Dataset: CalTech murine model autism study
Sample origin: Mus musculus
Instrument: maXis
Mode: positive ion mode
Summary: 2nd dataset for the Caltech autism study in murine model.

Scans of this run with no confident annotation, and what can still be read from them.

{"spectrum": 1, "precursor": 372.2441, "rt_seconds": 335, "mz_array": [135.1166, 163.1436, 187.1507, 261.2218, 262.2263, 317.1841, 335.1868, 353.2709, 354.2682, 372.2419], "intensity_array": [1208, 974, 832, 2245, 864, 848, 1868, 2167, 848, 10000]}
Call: Low-mass fragments fit 135.1166 C10H15+. Formula: undetermined. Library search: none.

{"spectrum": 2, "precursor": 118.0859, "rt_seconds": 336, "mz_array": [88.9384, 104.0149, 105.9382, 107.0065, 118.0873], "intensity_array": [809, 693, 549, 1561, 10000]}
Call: Tentative composition C5H12NO2+.

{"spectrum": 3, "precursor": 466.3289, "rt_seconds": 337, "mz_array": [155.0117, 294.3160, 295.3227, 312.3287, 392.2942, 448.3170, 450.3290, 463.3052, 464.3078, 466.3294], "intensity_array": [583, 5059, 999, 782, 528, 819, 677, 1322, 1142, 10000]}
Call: Likely the lipid LPE O-18:1 (C23H48NO6P, [M+H]+). Confidence 0.74.

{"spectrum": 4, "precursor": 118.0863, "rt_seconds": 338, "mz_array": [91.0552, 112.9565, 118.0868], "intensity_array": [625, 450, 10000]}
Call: Tentative composition C5H12NO2+. A better scan would help confirm this.

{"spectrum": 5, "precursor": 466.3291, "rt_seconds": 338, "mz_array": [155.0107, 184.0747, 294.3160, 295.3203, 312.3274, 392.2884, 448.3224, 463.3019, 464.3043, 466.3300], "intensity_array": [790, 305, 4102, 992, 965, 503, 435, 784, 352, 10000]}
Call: Tentatively the lipid LPE O-18:1 (C23H48NO6P, [M+H]+). A better scan would help confirm this. Confidence 0.69.

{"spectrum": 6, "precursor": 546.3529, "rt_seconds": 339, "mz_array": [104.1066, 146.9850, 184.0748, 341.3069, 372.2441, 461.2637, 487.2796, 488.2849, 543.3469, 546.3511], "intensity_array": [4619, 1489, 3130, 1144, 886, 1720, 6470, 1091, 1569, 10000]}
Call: Mass differences fit C3H9N to 487.2796. Tentatively the lipid LPC 18:0 (C26H54NO7P, [M+Na]+). A better scan would help confirm this. Confidence 0.63.

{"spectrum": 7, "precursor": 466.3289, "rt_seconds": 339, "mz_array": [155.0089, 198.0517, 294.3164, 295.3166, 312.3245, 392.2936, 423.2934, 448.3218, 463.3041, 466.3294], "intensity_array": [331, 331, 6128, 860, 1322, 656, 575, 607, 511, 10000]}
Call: Likely the lipid LPE O-18:1 (C23H48NO6P, [M+H]+). A better scan would help confirm this. Confidence 0.74.

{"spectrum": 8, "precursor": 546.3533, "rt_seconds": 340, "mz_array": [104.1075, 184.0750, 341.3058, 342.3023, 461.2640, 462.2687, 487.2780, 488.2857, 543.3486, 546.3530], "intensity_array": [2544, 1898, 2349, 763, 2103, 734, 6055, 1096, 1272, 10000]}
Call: Peaks explained: 461.2640 C21H43NaO7P+, 341.3058 C21H41O3+, 184.0750 C12H10NO+, 104.1075 C5H14NO+. The ion is C26H54NNaO7P+.
